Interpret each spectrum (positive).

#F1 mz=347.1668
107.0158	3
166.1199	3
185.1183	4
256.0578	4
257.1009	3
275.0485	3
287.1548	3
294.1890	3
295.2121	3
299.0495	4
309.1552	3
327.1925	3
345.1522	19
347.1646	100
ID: Best ion formula, uncertain: C14H28NaO8+. This ion alone may not settle the call. It comes off at 2.8 min.

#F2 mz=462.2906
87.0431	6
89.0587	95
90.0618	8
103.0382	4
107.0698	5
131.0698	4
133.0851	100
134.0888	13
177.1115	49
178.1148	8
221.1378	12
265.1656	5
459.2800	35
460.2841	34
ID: Likely formula C19H40O11 ([M+NH4]+, ion C19H44NO11+). A better scan would help confirm this. Estimated probability 0.87. It comes off at 2.8 min.
Ranked candidates for C19H40O11 [M+NH4]+: OCCOCCOCCOCCOCCOCCOCCOCCOCCOCO (0.23) | COC(O)COCCOCCOCCOCCOCCOCCOCCOCCO (0.03) | other (0.74)
Peaks: 87.0431 C4H7O2+ | 89.0587 C4H9O2+ | 103.0382 C4H7O3+ | 107.0698 C4H11O3+ | 131.0698 C6H11O3+ | 221.1378 C10H21O5+

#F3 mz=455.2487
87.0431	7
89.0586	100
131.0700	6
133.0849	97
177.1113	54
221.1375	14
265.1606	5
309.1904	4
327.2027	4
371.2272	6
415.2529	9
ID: Best ion formula, uncertain: C20H39O11+. A better scan would help confirm this. Estimated probability 0.83. It comes off at 2.8 min.
Peaks: 87.0431 C4H7O2+ | 89.0586 C4H9O2+ | 131.0700 C6H11O3+ | 221.1375 C10H21O5+ | 309.1904 C14H29O7+ (C6H10O4 lost) | 371.2272 C16H35O9+ (C4H4O2 lost)

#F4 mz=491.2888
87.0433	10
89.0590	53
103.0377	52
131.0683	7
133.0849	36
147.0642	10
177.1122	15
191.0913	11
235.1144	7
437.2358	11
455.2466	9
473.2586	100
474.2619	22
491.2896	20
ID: Best ion formula, uncertain: C28H44O5P+. The call may need more than this one scan. It comes off at 2.9 min.

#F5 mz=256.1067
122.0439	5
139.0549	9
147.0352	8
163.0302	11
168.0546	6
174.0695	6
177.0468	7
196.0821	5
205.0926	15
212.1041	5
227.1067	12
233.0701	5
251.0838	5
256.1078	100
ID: Formula: undetermined. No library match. It comes off at 2.9 min.

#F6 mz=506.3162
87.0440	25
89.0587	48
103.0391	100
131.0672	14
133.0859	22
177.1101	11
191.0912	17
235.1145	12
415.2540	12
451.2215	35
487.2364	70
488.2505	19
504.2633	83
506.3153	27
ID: Likely formula C21H44O12 ([M+NH4]+, ion C21H48NO12+). It comes off at 2.9 min.

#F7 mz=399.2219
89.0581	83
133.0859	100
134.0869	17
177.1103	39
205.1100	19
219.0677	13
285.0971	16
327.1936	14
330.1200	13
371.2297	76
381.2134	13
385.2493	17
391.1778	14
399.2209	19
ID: The ion is C17H35O10+. A better scan would help confirm this. Some main peaks are unassigned, so the spectrum may be mixed. It comes off at 2.9 min.

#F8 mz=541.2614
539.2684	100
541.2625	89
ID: Best ion formula, uncertain: C22H46KO12+. A better scan would help confirm this. It comes off at 2.9 min.

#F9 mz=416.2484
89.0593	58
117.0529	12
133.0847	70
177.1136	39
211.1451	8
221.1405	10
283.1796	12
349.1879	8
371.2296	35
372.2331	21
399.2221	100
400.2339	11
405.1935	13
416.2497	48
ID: Best ion formula, uncertain: C17H38NO10+. This ion alone may not settle the call. Estimated probability 0.85. It comes off at 2.9 min.
Peaks: 89.0593 C4H9O2+ | 399.2221 C17H35O10+ (NH3 lost) | 416.2497 precursor

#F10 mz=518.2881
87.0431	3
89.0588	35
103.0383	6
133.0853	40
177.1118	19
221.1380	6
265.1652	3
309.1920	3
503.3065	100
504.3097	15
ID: Fragments with one fitting formula: 103.0383 C4H7O3+, 89.0588 C4H9O2+. Formula: undetermined. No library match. It comes off at 3.0 min.

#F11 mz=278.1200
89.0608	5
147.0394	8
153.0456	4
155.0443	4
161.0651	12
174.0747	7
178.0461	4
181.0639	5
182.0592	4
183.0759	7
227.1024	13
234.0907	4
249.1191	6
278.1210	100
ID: Fragments with one fitting formula: 155.0443 C6H7N2O3+. Formula: undetermined. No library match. It comes off at 3.0 min.

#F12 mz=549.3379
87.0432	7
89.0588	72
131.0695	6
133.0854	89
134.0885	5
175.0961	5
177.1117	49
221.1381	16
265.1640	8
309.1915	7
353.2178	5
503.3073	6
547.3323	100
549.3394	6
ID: Fragments with one fitting formula: 89.0588 C4H9O2+, 87.0432 C4H7O2+. Formula: undetermined. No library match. It comes off at 3.0 min.

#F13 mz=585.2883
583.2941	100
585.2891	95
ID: Best ion formula, uncertain: C24H50KO13+. A better scan would help confirm this. It comes off at 3.0 min.

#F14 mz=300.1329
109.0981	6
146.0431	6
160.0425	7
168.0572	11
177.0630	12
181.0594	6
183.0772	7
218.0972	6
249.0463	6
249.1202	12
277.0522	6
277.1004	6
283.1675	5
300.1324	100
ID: Best ion formula, uncertain: C16H18N3O3+. A better scan would help confirm this. It comes off at 3.1 min.

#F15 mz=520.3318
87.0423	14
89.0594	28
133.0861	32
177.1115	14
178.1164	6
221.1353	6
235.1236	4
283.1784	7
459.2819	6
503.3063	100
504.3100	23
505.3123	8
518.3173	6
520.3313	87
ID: [M+NH4]+ of C22H46O12, probably undecaethylene glycol, OCCOCCOCCOCCOCCOCCOCCOCCOCCOCCOCCO. Likely class: Organooxygen compounds. Estimated probability 0.83. It comes off at 3.1 min.
Ranked candidates for C22H46O12 [M+NH4]+: undecaethylene glycol, OCCOCCOCCOCCOCCOCCOCCOCCOCCOCCOCCO (0.83) | other (0.17)
Peaks: 89.0594 C4H9O2+ (*CCOCCO) | 459.2819 C20H43O11+ (*OCCOCCOCCOCCOCCOCCOCCOCCOCCOCCO) | 503.3063 C22H47O12+ (NH3 lost) | 520.3313 precursor

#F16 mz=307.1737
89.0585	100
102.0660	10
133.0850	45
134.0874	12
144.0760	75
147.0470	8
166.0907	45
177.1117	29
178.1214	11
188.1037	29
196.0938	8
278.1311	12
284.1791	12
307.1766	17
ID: Fragments with one fitting formula: 144.0760 C5H10N3O2+, 89.0585 C4H9O2+. Formula: undetermined. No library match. It comes off at 3.1 min.

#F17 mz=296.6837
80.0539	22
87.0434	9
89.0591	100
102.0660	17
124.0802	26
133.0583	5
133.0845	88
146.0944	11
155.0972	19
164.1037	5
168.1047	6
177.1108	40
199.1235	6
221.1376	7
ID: Fragments with one fitting formula: 89.0591 C4H9O2+, 87.0434 C4H7O2+. Formula: undetermined. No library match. It comes off at 3.1 min.

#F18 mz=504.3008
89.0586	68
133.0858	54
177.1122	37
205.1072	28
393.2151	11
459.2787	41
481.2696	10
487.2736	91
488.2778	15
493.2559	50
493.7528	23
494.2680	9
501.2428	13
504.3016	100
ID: Best ion formula, uncertain: C21H46NO12+. A better scan would help confirm this. Estimated probability 0.80. It comes off at 3.1 min.
Peaks: 89.0586 C4H9O2+ | 205.1072 C9H17O5+ | 459.2787 C20H43O11+ (CH3NO lost) | 487.2736 C21H43O12+ (NH3 lost) | 504.3016 precursor

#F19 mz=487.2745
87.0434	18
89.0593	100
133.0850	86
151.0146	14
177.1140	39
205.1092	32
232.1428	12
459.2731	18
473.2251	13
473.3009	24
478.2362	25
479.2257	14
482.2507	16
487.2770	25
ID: Best ion formula, uncertain: C21H43O12+. It comes off at 3.1 min.

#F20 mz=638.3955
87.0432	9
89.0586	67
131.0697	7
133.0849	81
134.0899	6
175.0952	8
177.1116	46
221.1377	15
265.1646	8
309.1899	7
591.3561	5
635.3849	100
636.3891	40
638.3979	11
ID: Likely formula C27H56O15 ([M+NH4]+, ion C27H60NO15+). Likely class: Organooxygen compounds. Estimated probability 0.89. It comes off at 3.1 min.
Ranked candidates for C27H56O15 [M+NH4]+: OCCOCCOCCOCCOCCOCCOCCOCCOCCOCCOCCOCCOCCOCO (in silico) (0.06) | OCCOCCOCCOCCOCCOCCOCCOCCOCCOCCOCCOCCOCC(O)CO (in silico) (0.05) | other (0.89)
Peaks: 87.0432 C4H7O2+ | 89.0586 C4H9O2+ | 131.0697 C6H11O3+ | 175.0952 C8H15O4+ | 221.1377 C10H21O5+ | 265.1646 C12H25O6+ | 309.1899 C14H29O7+ | 591.3561 C26H55O14+ (CH5NO lost) | 638.3979 precursor

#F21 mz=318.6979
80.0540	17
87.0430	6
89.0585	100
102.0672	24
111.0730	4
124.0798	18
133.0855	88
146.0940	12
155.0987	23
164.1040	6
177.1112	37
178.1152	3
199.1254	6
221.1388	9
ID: Fragments with one fitting formula: 89.0585 C4H9O2+, 87.0430 C4H7O2+. Formula: undetermined. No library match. It comes off at 3.1 min.

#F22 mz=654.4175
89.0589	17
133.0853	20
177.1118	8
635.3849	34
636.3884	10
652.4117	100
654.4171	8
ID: [M+NH4]+ of C28H58O15, probably HO-PEG14-OH, OCCOCCOCCOCCOCCOCCOCCOCCOCCOCCOCCOCCOCCOCCO. What was isolated is the M+2 isotope of that ion. Estimated probability 0.70. It comes off at 3.2 min.

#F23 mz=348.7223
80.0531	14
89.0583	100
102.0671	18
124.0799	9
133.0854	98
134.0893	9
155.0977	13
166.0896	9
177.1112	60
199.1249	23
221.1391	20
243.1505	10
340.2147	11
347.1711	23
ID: Formula: undetermined. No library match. It comes off at 3.2 min.

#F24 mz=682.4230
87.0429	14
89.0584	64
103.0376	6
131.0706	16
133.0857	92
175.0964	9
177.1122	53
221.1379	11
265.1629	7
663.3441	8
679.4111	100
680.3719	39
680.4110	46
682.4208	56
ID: Likely formula C29H60O16 ([M+NH4]+, ion C29H64NO16+). It comes off at 3.2 min.

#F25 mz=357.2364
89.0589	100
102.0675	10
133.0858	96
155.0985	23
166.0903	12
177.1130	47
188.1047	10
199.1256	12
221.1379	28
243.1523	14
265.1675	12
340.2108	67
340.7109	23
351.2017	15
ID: Precursor loses NH3 to 340.2108. Fragments with one fitting formula: 89.0589 C4H9O2+. Formula candidates: C18H33N2O5+, score 0.57; C16H34N2NaO5+, score 0.10. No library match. It comes off at 3.2 min.

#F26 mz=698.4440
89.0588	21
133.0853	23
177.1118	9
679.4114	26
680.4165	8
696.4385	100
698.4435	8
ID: Tentatively HO-PEG15-OH, OCCOCCOCCOCCOCCOCCOCCOCCOCCOCCOCCOCCOCCOCCOCCO (C30H62O16, [M+NH4]+). What was isolated is the M+2 isotope of that ion. Estimated probability 0.67. It comes off at 3.2 min.

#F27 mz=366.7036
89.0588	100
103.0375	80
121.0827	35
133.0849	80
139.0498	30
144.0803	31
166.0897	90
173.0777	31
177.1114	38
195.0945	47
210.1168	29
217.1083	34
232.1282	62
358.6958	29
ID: Fragments with one fitting formula: 144.0803 C10H10N+, 139.0498 C6H7N2O2+, 89.0588 C4H9O2+. Formula: undetermined. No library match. It comes off at 3.2 min.

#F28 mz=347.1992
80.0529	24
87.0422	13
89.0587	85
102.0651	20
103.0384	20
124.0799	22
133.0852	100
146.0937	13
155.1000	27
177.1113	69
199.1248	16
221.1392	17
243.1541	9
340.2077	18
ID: Probably not a sample metabolite as such: magnesium adduct ion, MgC18H31N2OS+. Estimated probability 0.64. It comes off at 3.3 min.

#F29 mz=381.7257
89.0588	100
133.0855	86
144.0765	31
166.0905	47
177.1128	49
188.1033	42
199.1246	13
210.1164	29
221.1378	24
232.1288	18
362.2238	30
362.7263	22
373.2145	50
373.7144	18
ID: Fragments with one fitting formula: 89.0588 C4H9O2+. Formula: undetermined. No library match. It comes off at 3.3 min.

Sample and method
Organism: Homo sapiens
Acquired on: maXis
Study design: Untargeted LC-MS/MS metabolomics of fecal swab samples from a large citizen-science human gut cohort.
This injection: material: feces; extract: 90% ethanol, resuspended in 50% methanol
Study: AmericanGut3K dataset
